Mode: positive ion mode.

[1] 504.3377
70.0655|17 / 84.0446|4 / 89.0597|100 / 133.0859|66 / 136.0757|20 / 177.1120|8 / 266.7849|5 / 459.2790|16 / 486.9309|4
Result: Tentatively CCOCCOCCOCCOCCOCCOCCOCCOCCOCCOCCO (C22H46O11, [M+NH4]+). Likely class: Organooxygen compounds. Observed at 166 s.
Structure candidates for C22H46O11 [M+NH4]+, most likely first: CCOCCOCCOCCOCCOCCOCCOCCOCCOCCOCCO (61%) | OCCOCCOCCOCCOCCCCOCCOCCOCCOCCOCCO (3%) | not listed (36%)
Peak assignments: 89.0597 C4H9O2+ | 133.0859 C6H13O3+ | 177.1120 C8H17O4+ | 459.2790 C20H43O11+

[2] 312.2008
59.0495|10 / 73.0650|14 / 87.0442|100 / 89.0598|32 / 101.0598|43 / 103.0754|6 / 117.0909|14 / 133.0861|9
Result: Tentative composition C13H30NO7+. Observed at 168 s.
Structure candidates for C13H26O7 [M+NH4]+, most likely first: COCCOCCOCCOCCOCCC(=O)OC (7%) | COCCOCCOCCOCCOCCOC(C)=O (7%) | not listed (86%)
Peak assignments: 59.0495 C3H7O+ | 73.0650 C4H9O+ | 87.0442 C4H7O2+ | 89.0598 C4H9O2+ | 101.0598 C5H9O2+ | 103.0754 C5H11O2+ | 117.0909 C6H13O2+ | 133.0861 C6H13O3+

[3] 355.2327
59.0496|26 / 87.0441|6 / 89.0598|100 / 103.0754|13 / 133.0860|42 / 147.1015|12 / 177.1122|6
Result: Tentatively COCCOCCOCCOCCOCCOCCOCCCO or a related isomer (C16H34O8, [M+H]+). Likely class: Organooxygen compounds. Observed at 169 s.
Structure candidates for C16H34O8 [M+H]+, most likely first: COCCOCCOCCOCCOCCOCCOCCOC (23%) | COCCOCCOCCOCCOCCOCCOCCCO (5%) | not listed (72%)
Peak assignments: 59.0496 C3H7O+ | 87.0441 C4H7O2+ | 89.0598 C4H9O2+ | 103.0754 C5H11O2+ | 133.0860 C6H13O3+ | 147.1015 C7H15O3+ | 177.1122 C8H17O4+

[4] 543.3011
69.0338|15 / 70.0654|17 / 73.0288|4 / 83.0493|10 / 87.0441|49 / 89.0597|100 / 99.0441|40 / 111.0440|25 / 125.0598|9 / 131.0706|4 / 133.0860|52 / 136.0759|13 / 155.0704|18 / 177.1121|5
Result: Low-mass fragments fit 155.0704 C8H11O3+, 136.0759 C8H10NO+, 133.0860 C6H13O3+, 125.0598 C7H9O2+, 111.0440 C6H7O2+, 99.0441 C5H7O2+, 89.0597 C4H9O2+, 87.0441 C4H7O2+, 83.0493 C5H7O+, 70.0654 C4H8N+, 69.0338 C4H5O+. No confident formula. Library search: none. Observed at 171 s.

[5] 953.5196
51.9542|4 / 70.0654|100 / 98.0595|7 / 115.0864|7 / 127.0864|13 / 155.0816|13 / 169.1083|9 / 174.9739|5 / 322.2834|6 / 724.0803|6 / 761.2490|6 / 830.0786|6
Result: Tentative composition C45H69N12O11+. Observed at 172 s.
Peak assignments: 70.0654 C4H8N+ | 98.0595 C5H8NO+ | 115.0864 C5H11N2O+ | 127.0864 C6H11N2O+ | 155.0816 C7H11N2O2+ | 169.1083 C7H13N4O+

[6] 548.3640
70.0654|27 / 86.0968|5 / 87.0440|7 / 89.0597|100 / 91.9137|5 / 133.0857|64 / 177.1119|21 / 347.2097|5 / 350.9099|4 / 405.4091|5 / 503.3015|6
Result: Tentative composition C24H54NO12+. Observed at 173 s.
Peak assignments: 70.0654 C4H8N+ | 86.0968 C5H12N+ | 87.0440 C4H7O2+ | 89.0597 C4H9O2+ | 133.0857 C6H13O3+ | 177.1119 C8H17O4+

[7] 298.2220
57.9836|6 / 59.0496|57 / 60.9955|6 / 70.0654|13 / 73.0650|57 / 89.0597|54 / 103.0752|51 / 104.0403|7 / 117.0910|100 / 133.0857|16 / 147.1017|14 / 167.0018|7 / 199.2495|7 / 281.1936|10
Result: Tentative composition C13H32NO6+. Another ion of the same compound would help confirm this. Observed at 174 s.
Peak assignments: 59.0496 C3H7O+ | 73.0650 C4H9O+ | 89.0597 C4H9O2+ | 103.0752 C5H11O2+ | 117.0910 C6H13O2+ | 133.0857 C6H13O3+ | 147.1017 C7H15O3+

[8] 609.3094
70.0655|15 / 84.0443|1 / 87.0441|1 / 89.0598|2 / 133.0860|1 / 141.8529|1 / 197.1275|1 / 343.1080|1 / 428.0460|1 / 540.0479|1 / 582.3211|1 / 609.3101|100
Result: Low-mass fragments fit 133.0860 C6H13O3+, 89.0598 C4H9O2+, 87.0441 C4H7O2+, 84.0443 C4H6NO+, 70.0655 C4H8N+. No confident formula. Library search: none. Observed at 175 s.

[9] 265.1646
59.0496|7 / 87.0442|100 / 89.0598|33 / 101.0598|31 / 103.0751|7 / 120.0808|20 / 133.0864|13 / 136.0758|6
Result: Tentative formulas, best first: C12H25O6+ 0.81. Top candidate: [M+H]+ of C12H24O6. Assuming C12H25O6+: peaks explained: 133.0864 C6H13O3+, 103.0751 C5H11O2+, 101.0598 C5H9O2+, 89.0598 C4H9O2+, 87.0442 C4H7O2+, 59.0496 C3H7O+. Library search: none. Observed at 178 s.

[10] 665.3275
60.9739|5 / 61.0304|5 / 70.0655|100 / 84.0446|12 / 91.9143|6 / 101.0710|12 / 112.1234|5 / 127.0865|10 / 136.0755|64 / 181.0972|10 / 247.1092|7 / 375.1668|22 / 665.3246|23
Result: Ion C32H46N6NaO8+, likely [M+Na]+ of C32H46N6O8; structure open. Likely class: Polypeptides. This scan alone may not settle the call. Observed at 178 s.
Structure candidates for C32H46N6O8 [M+Na]+, most likely first: CCC(C)C(NC(=O)C1CCCN1C(=O)CNC(=O)C1CCCN1C(=O)C1CCCN1C(=O)C(N)Cc1ccc(O)cc1)C(=O)O (in silico) (7%) | CC(C)CC(NC(=O)C1CCCN1C(=O)CNC(=O)C1CCCN1C(=O)C1CCCN1C(=O)C(N)Cc1ccc(O)cc1)C(=O)O (in silico) (4%) | not listed (89%)
Peak assignments: 70.0655 C4H8N+ | 84.0446 C4H6NO+ | 101.0710 C4H9N2O+ | 127.0865 C6H11N2O+ | 136.0755 C8H10NO+ | 181.0972 C9H13N2O2+ | 247.1092 C16H16NaO+ | 665.3246 precursor

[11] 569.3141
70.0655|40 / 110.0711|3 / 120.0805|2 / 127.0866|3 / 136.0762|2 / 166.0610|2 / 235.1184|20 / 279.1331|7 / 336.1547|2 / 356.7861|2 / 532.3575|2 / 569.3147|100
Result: Low-mass fragments fit 136.0762 C8H10NO+, 127.0866 C6H11N2O+, 110.0711 C5H8N3+, 70.0655 C4H8N+. No confident formula. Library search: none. Observed at 178 s.

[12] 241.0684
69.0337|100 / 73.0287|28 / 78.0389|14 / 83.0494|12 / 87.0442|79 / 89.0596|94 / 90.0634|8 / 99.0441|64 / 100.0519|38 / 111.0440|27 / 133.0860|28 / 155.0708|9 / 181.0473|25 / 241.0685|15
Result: Tentatively triacetin, CC(=O)OCC(COC(C)=O)OC(C)=O or a related isomer (C9H14O6, [M+Na]+). This scan alone may not settle the call. Observed at 180 s.
Structure candidates for C9H14O6 [M+Na]+, most likely first: triacetin, CC(=O)OCC(COC(C)=O)OC(C)=O (41%) | dimethyl 3-acetyloxypentanedioate, COC(=O)CC(CC(=O)OC)OC(C)=O (4%) | not listed (55%)
Peak assignments: 69.0337 C4H5O+ | 73.0287 C3H5O2+ | 83.0494 C5H7O+ | 87.0442 C4H7O2+ | 89.0596 C4H9O2+ | 99.0441 C5H7O2+ | 111.0440 C6H7O2+ | 133.0860 C6H13O3+ | 155.0708 C8H11O3+ | 181.0473 C7H10NaO4+ | 241.0685 precursor

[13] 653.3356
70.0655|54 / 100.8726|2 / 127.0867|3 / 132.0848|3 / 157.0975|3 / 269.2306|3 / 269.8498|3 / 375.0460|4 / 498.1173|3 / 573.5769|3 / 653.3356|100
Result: Low-mass fragments fit 157.0975 C7H13N2O2+, 70.0655 C4H8N+. No confident formula. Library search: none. Observed at 180 s.

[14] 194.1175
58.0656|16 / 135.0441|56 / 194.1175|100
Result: Tentatively (4-carboxyphenyl)methyl-trimethylazanium, C[N+](C)(C)Cc1ccc(C(=O)O)cc1 (C11H16NO2, [M]+). Observed at 181 s.
Structure candidates for C11H16NO2 [M]+, most likely first: (4-carboxyphenyl)methyl-trimethylazanium, C[N+](C)(C)Cc1ccc(C(=O)O)cc1 (57%) | (3-carboxyphenyl)methyl-trimethylazanium, C[N+](C)(C)Cc1cccc(C(=O)O)c1 (6%) | not listed (37%)
Peak assignments: 58.0656 C3H8N+ | 135.0441 C8H7O2+ | 194.1175 precursor

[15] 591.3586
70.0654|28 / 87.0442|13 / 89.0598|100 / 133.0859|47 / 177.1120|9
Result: Low-mass fragments fit 133.0859 C6H13O3+, 89.0598 C4H9O2+, 87.0442 C4H7O2+, 70.0654 C4H8N+. No confident formula. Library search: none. Observed at 184 s.

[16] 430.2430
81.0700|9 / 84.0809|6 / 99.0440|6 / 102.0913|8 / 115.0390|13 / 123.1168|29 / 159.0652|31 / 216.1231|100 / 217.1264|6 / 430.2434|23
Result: [M+H]+ of C21H35NO8, probably COC(=O)CCC(=O)OCCN1C(C)(C)CC(OC(=O)CCC(=O)OC)CC1(C)C. Likely class: Carboxylic acids and derivatives. Observed at 187 s.
Structure candidates for C21H35NO8 [M+H]+, most likely first: COC(=O)CCC(=O)OCCN1C(C)(C)CC(OC(=O)CCC(=O)OC)CC1(C)C (78%) | not listed (22%)
Peak assignments: 81.0700 C6H9+ | 84.0809 C5H10N+ tetrahydropyridinium (piperidine type) | 99.0440 C5H7O2+ | 102.0913 C5H12NO+ | 115.0390 C5H7O3+ from *C(=O)CCC(=O)OC | 123.1168 C9H15+ | 159.0652 C7H11O4+ from *CCOC(=O)CCC(=O)OC | 216.1231 C10H18NO4+ | 430.2434 precursor

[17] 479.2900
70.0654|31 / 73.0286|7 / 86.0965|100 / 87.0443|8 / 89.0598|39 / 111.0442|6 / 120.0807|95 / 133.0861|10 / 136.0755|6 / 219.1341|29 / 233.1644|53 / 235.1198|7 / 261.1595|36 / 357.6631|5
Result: Tentative composition C29H39N2O4+. This scan alone may not settle the call. Observed at 188 s.
Peak assignments: 70.0654 C4H8N+ | 73.0286 C3H5O2+ | 86.0965 C5H12N+ | 87.0443 C4H7O2+ | 111.0442 C6H7O2+ | 120.0807 C8H10N+ | 136.0755 C8H10NO+ | 219.1341 C9H19N2O4+ | 233.1644 C14H21N2O+ | 261.1595 C15H21N2O2+

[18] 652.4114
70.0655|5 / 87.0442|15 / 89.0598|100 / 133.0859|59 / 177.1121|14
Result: Tentative composition C28H62NO15+. Likely class: Organooxygen compounds. Observed at 188 s.
Peak assignments: 87.0442 C4H7O2+ | 89.0598 C4H9O2+ | 133.0859 C6H13O3+ | 177.1121 C8H17O4+

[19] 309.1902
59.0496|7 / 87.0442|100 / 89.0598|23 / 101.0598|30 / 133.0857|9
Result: Tentative composition C14H29O7+. Another ion of the same compound would help confirm this. Observed at 190 s.
Peak assignments: 59.0496 C3H7O+ | 87.0442 C4H7O2+ | 89.0598 C4H9O2+ | 101.0598 C5H9O2+ | 133.0857 C6H13O3+

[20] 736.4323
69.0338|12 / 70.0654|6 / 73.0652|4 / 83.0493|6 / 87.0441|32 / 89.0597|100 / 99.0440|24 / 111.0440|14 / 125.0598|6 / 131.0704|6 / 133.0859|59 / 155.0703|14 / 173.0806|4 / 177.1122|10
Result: Ion C32H66NO17+, likely [M+NH4]+ of C32H62O17; structure open. Observed at 190 s.
Structure candidates for C32H62O17 [M+NH4]+, most likely first: OCCOCCOCCOCCOCCOCCOCCOC1COC2C(OCCOCCOCCOCCOCCOCCO)COC12 (in silico) (12%) | not listed (88%)
Peak assignments: 69.0338 C4H5O+ | 73.0652 C4H9O+ | 83.0493 C5H7O+ | 87.0441 C4H7O2+ | 89.0597 C4H9O2+ | 99.0440 C5H7O2+ | 111.0440 C6H7O2+ | 125.0598 C7H9O2+ | 131.0704 C6H11O3+ | 133.0859 C6H13O3+ | 155.0703 C8H11O3+ | 173.0806 C8H13O4+ | 177.1122 C8H17O4+

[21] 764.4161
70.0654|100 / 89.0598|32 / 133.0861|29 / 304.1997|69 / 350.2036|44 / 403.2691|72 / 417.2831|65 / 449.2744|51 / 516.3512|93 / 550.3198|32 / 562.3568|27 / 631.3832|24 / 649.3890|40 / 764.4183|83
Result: Ion C34H59N7NaO11+, likely [M+Na]+ of C34H59N7O11; structure open. Observed at 194 s.
Peak assignments: 70.0654 C4H8N+ | 89.0598 C4H9O2+ | 133.0861 C6H13O3+ | 304.1997 C15H27N3NaO2+ | 631.3832 C32H51N6O7+ | 764.4183 precursor

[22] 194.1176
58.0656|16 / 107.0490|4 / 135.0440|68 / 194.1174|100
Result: Tentatively (4-carboxyphenyl)methyl-trimethylazanium, C[N+](C)(C)Cc1ccc(C(=O)O)cc1 (C11H16NO2, [M]+). Observed at 219 s.
Structure candidates for C11H16NO2 [M]+, most likely first: (4-carboxyphenyl)methyl-trimethylazanium, C[N+](C)(C)Cc1ccc(C(=O)O)cc1 (57%) | (3-carboxyphenyl)methyl-trimethylazanium, C[N+](C)(C)Cc1cccc(C(=O)O)c1 (6%) | not listed (37%)
Peak assignments: 58.0656 C3H8N+ | 107.0490 C7H7O+ | 135.0440 C8H7O2+ | 194.1174 precursor

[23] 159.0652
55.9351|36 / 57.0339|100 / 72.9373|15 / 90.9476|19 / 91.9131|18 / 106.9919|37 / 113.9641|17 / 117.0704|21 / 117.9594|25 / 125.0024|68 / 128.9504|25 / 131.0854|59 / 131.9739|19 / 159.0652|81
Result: Composition C7H11O4+; not identified further. This scan alone may not settle the call. Observed at 225 s.

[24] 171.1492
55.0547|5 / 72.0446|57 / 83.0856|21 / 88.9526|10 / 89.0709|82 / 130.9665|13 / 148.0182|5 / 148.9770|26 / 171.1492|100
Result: Ion C9H19N2O+, likely [M+H]+ of C9H18N2O; structure open. Observed at 230 s.
Structure candidates for C9H18N2O [M+H]+, most likely first: 3-Cyclohexyl-1,1-dimethylurea, CN(C)C(=O)NC1CCCCC1 (14%) | not listed (86%)
Peak assignments: 55.0547 C4H7+ | 72.0446 C3H6NO+ | 83.0856 C6H11+ | 89.0709 C3H9N2O+ | 171.1492 precursor

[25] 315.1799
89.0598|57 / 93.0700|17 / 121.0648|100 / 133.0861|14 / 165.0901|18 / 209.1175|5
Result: [M+H]+ of C16H26O6, probably 2-[2-[2-[2-(2-phenoxyethoxy)ethoxy]ethoxy]ethoxy]ethanol, OCCOCCOCCOCCOCCOc1ccccc1. Likely class: Phenol ethers. Observed at 230 s.
Structure candidates for C16H26O6 [M+H]+, most likely first: 2-[2-[2-[2-(2-phenoxyethoxy)ethoxy]ethoxy]ethoxy]ethanol, OCCOCCOCCOCCOCCOc1ccccc1 (72%) | not listed (28%)
Peak assignments: 89.0598 C4H9O2+ from *CCOCCO | 93.0700 C7H9+ | 121.0648 C8H9O+ from *CCOc1ccccc1 | 133.0861 C6H13O3+ from *CCOCCOCCO | 165.0901 C10H13O2+ from *CCOCCOc1ccccc1 | 209.1175 C12H17O3+ from *CCOCCOCCOc1ccccc1

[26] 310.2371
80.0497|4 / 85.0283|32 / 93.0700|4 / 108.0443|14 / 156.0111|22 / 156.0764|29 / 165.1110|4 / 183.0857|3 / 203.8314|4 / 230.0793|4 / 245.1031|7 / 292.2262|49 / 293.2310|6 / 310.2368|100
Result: Composition C18H32NO3+; not identified further. This scan alone may not settle the call. Observed at 233 s.
Peak assignments: 80.0497 C5H6N+ | 85.0283 C4H5O2+ | 93.0700 C7H9+ | 108.0443 C6H6NO+ | 292.2262 C18H30NO2+ | 310.2368 precursor

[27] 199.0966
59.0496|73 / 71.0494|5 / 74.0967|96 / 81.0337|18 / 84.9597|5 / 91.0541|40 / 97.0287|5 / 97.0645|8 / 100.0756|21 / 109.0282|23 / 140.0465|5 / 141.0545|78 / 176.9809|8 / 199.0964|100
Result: Ion C10H15O4+, likely [M+H]+ of C10H14O4; structure open. Observed at 236 s.
Peak assignments: 59.0496 C3H7O+ | 71.0494 C4H7O+ | 81.0337 C5H5O+ | 91.0541 C7H7+ | 97.0287 C5H5O2+ | 97.0645 C6H9O+ | 109.0282 C6H5O2+ | 141.0545 C7H9O3+ | 199.0964 precursor

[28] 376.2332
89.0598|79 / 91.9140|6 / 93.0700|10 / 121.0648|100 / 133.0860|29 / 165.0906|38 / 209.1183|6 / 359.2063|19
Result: [M+NH4]+ of C18H30O7, probably OCCOCCOCCOCCOCCOCCOc1ccccc1. Likely class: Phenol ethers. Observed at 237 s.
Structure candidates for C18H30O7 [M+NH4]+, most likely first: OCCOCCOCCOCCOCCOCCOc1ccccc1 (77%) | not listed (23%)
Peak assignments: 89.0598 C4H9O2+ from *CCOCCO | 93.0700 C7H9+ | 121.0648 C8H9O+ from *CCOc1ccccc1 | 133.0860 C6H13O3+ from *CCOCCOCCO | 165.0906 C10H13O2+ from *CCOCCOc1ccccc1 | 359.2063 C18H31O7+

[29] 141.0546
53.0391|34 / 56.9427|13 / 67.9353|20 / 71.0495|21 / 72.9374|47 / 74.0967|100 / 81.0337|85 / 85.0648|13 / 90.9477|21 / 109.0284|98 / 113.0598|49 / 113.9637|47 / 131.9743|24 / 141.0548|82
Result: Ion C7H9O3+, likely [M+H]+ of C7H8O3; structure open. Observed at 238 s.
Peak assignments: 53.0391 C4H5+ | 71.0495 C4H7O+ | 81.0337 C5H5O+ | 85.0648 C5H9O+ | 109.0284 C6H5O2+ | 113.0598 C6H9O2+ | 141.0548 precursor

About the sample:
Sample origin: Homo sapiens
Mass spectrometer: Q Exactive
Material: saliva
Time: 10:00 h
Extract: 80% methanol
Title: SEED - Saliva Dataset
MassIVE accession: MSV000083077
